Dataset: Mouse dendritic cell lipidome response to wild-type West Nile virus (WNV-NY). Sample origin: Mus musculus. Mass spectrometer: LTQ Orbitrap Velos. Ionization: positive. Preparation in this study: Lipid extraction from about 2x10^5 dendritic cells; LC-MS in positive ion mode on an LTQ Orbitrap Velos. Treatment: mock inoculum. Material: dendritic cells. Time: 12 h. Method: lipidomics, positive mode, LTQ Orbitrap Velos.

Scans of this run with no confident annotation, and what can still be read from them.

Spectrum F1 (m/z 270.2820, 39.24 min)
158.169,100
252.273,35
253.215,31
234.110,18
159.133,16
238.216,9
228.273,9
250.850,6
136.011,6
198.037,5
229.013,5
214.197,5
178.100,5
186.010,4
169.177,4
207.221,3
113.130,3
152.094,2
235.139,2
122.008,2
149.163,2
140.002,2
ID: Ion formula probably C17H36NO+.

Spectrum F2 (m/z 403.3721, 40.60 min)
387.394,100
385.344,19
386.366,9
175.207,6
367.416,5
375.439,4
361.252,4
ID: Ion formula probably C26H47N2O+.

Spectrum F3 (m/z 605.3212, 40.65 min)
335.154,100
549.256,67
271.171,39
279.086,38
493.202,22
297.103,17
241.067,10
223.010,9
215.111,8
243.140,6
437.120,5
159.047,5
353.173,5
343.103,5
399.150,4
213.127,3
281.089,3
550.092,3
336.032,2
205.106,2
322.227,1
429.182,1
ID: Composition C33H51O6P2+; not identified further. This scan alone may not settle the call.

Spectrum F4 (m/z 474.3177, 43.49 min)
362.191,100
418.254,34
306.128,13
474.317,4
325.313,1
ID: Ion formula probably C28H45NO3P+. Class: Benzene and substituted derivatives.
Possible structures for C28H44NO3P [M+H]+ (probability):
- CC(C)(C)c1ccc(OP(N)(=O)Oc2ccc(C(C)(C)C)cc2C(C)(C)C)c(C(C)(C)C)c1 (in silico), p=0.18
- other, p=0.82

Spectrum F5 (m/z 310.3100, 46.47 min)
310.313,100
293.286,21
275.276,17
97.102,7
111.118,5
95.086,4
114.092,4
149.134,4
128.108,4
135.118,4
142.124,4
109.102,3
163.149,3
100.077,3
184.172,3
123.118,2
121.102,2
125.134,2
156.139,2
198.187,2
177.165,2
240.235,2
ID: Small ions: 111.118 C8H15+, 97.102 C7H13+, 95.086 C7H11+.

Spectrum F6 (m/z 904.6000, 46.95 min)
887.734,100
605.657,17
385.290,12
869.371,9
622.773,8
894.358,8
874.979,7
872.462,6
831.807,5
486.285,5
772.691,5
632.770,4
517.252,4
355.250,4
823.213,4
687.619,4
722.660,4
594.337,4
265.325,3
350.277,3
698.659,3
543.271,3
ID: Ion formula probably C47H87NO13P+. Some main peaks are unassigned, so the spectrum may be mixed.

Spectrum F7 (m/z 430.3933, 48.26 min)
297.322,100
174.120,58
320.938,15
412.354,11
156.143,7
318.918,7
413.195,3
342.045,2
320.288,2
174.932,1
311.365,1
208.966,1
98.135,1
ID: Composition C25H52NO4+; not identified further. This scan alone may not settle the call.

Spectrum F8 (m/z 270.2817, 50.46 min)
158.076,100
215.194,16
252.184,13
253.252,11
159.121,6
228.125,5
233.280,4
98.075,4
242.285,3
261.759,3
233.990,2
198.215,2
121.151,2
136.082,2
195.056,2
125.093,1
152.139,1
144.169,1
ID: Ion formula probably C17H36NO+. Some main peaks are unassigned, so the spectrum may be mixed.
